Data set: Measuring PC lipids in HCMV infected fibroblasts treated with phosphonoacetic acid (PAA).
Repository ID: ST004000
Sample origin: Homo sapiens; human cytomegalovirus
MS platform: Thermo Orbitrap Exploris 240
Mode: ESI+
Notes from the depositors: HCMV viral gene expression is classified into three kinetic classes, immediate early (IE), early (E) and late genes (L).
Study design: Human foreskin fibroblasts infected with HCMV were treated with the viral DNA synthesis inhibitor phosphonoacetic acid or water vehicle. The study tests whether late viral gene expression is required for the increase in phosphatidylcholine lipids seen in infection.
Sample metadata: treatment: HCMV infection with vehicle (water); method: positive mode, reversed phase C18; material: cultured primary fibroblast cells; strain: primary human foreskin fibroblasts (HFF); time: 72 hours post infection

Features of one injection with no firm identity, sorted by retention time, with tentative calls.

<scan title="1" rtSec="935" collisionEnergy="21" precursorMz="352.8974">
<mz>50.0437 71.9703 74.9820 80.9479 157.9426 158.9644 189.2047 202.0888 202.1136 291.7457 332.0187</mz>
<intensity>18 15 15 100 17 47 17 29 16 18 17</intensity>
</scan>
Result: Likely inorganic or metal-containing ion. Estimated probability 0.65.

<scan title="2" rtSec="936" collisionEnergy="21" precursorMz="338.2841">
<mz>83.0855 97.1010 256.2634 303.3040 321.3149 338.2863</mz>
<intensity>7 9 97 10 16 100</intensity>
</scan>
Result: Not annotated. The spectrum may be mixed.

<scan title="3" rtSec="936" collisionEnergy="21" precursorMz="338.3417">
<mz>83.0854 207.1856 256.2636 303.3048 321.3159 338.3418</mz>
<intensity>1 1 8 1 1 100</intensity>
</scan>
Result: Ion C22H44NO+, likely [M+H]+ of C22H43NO; structure open. Estimated probability 0.75.
Fragment ions: 83.0854 = C6H11+; 256.2636 = C16H34NO+ (loss of C6H10); 303.3048 = C22H39+ (loss of H2O + NH3); 321.3159 = C22H41O+ (loss of NH3); 338.3418 = precursor
Chance of each structure for C22H43NO [M+H]+: N-cyclohexylhexadecanamide, CCCCCCCCCCCCCCCC(=O)NC1CCCCC1, p=0.11; not listed, p=0.89

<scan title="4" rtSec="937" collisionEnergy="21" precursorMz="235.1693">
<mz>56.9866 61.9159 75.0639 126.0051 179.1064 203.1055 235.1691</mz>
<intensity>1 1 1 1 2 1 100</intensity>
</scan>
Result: Ion formula probably C15H23O2+.

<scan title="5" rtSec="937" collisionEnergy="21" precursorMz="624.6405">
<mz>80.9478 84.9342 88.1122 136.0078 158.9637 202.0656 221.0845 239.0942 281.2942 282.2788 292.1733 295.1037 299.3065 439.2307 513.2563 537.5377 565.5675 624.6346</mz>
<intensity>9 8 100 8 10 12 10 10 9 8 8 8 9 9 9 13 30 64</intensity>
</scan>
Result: Mass differences fit C3H9N to 565.5675.

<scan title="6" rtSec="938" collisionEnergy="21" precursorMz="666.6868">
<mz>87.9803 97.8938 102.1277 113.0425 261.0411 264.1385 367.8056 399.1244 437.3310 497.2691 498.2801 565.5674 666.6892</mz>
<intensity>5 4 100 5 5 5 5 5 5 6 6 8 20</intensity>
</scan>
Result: Candidate ion formulas, none certain: C42H88N3O2+ 0.25.

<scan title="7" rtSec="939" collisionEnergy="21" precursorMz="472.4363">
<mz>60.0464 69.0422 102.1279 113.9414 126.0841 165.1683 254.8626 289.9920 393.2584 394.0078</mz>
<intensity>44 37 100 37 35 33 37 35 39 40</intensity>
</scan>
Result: Ion formula probably C28H58NO4+. Much of the strong signal is not assigned to this ion.

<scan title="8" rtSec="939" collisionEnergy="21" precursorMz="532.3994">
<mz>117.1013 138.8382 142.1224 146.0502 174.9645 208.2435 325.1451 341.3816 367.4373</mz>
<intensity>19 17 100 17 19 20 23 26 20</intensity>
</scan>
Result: Ion formula probably C32H54NO5+. This scan alone may not settle the call. Much of the strong signal is not assigned to this ion. The spectrum may be mixed.

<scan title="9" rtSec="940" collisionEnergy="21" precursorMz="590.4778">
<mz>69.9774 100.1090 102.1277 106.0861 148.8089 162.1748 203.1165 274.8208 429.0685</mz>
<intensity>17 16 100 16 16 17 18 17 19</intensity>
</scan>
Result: Candidate ion formulas, none certain: C36H64NO5+ 0.09. The spectrum may be mixed.

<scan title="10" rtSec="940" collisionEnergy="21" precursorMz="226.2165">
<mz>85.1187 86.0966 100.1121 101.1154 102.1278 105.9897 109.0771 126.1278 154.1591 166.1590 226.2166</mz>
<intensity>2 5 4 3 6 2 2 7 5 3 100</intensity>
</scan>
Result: Ion formula probably C14H28NO+. Estimated probability 0.84.
Fragment ions: 86.0966 = C5H12N+; 100.1121 = C6H14N+; 102.1278 = C6H16N+; 126.1278 = C8H16N+; 154.1591 = C10H20N+ (loss of C4H8O); 166.1590 = C11H20N+ (loss of C3H8O); 226.2166 = precursor

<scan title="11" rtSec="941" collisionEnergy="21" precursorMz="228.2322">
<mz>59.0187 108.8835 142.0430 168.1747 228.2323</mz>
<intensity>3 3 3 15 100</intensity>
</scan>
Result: Ion C14H30NO+, likely [M+H]+ of C14H29NO; structure open. Estimated probability 0.70.
Fragment ions: 168.1747 = C11H22N+ (loss of C3H8O); 228.2323 = precursor

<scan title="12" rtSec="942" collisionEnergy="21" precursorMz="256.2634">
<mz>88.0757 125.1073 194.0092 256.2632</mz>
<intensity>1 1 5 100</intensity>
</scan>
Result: Ion formula C16H34NO+; adduct and structure open. May be an in-source fragment.

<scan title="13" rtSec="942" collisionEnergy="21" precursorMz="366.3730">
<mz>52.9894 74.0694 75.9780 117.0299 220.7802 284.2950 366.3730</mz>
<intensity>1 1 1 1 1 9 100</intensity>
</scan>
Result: Ion formula probably C24H48NO+. Estimated probability 0.68.
Fragment ions: 284.2950 = C18H38NO+ (loss of C6H10); 366.3730 = precursor
Chance of each structure for C24H47NO [M+H]+: N-cyclohexyloctadecanamide, CCCCCCCCCCCCCCCCCC(=O)NC1CCCCC1, p=0.12; not listed, p=0.88

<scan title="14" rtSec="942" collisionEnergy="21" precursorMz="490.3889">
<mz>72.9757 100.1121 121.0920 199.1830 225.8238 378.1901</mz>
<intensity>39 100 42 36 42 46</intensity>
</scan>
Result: Ion formula probably C30H52NO4+. Much of the strong signal is not assigned to this ion.

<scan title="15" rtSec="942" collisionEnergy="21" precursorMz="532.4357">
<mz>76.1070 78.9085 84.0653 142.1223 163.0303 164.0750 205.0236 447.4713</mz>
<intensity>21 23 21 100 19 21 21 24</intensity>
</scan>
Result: Unassigned. The spectrum may be mixed.

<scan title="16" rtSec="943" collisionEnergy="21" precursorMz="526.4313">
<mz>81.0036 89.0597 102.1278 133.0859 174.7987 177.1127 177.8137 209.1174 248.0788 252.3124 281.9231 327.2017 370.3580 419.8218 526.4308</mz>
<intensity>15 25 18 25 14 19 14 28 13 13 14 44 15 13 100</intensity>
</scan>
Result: Ion formula C27H60NO8+; adduct and structure open. This scan alone may not settle the call. Estimated probability 0.95.
Fragment ions: 209.1174 = C12H17O3+; 327.2017 = C14H31O8+; 526.4308 = precursor

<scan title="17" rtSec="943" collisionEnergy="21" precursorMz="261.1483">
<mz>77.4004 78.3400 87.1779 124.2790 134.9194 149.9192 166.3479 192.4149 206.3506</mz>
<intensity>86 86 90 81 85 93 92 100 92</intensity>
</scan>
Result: Ion formula probably C16H21O3+. This scan alone may not settle the call. Much of the strong signal is not assigned to this ion.

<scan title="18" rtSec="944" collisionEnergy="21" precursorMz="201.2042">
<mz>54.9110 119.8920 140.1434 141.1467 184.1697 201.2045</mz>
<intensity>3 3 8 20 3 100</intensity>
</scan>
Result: Ion formula C12H26NO+; adduct and structure open. The selected precursor is its M+1 isotope peak.

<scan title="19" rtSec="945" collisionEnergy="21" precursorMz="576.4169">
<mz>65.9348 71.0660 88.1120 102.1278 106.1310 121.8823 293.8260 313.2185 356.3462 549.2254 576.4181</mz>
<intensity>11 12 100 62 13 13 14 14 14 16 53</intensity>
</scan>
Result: Unassigned.

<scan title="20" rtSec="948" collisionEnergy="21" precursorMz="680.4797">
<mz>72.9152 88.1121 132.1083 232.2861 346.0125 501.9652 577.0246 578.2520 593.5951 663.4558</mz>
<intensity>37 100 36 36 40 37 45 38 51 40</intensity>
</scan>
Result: Ion formula C42H67NO4P+; adduct and structure open. Another ion of the same compound would help confirm this. Much of the strong signal is not assigned to this ion.

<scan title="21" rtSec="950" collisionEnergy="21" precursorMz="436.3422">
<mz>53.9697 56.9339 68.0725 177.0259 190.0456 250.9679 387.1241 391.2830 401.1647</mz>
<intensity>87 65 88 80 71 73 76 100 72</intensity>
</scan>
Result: Ion formula probably C26H46NO4+. Much of the strong signal is not assigned to this ion. The spectrum may be mixed.

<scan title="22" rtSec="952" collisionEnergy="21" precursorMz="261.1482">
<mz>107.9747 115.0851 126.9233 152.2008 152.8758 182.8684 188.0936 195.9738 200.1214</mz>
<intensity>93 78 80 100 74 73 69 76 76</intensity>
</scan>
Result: Ion formula probably C16H21O3+. This scan alone may not settle the call.

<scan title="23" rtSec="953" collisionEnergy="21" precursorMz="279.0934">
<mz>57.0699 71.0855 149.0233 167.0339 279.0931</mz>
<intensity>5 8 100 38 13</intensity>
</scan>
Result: Not annotated. The spectrum may be mixed.

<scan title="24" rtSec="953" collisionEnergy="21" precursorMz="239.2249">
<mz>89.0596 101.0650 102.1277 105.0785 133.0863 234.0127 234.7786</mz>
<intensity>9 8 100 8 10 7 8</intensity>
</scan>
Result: Unassigned.

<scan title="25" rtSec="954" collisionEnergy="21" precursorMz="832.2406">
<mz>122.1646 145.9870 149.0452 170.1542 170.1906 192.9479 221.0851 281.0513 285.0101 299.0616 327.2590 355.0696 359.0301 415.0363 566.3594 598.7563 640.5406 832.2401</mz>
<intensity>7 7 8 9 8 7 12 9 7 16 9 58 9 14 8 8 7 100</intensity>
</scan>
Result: Unassigned.
